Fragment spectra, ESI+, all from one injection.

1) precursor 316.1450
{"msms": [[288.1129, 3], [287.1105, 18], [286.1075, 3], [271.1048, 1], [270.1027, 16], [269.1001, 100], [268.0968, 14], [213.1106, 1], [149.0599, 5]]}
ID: Ion formula probably C18H20NO4+. What was isolated is the M+2 isotope of that ion. It comes off at 218 s.

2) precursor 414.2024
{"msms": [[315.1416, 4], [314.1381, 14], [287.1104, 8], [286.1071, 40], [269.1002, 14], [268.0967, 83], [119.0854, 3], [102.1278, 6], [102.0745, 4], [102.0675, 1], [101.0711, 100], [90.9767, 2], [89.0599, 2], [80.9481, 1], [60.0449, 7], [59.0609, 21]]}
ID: Fragments with one fitting formula: 101.0711 C4H9N2O+, 60.0449 C2H6NO+, 59.0609 C2H7N2+. Ranked ion formulas (unconfirmed): C22H28N3O5+, score 0.61. Top candidate: [M+H]+ of C22H27N3O5. It comes off at 218 s.

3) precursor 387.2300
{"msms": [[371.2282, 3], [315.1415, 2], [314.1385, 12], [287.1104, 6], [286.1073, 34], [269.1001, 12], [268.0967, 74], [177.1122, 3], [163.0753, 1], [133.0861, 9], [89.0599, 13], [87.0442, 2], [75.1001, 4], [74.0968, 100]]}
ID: Main product ions: 314.1385 C18H20NO4+, 286.1073 C16H16NO4+, 74.0968 C4H12N+. C22H31N2O4+; most likely C22H30N2O4 as [M+H]+. No structure assigned. It comes off at 219 s.

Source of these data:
Sample origin: Homo sapiens
MS platform: Q Exactive
Study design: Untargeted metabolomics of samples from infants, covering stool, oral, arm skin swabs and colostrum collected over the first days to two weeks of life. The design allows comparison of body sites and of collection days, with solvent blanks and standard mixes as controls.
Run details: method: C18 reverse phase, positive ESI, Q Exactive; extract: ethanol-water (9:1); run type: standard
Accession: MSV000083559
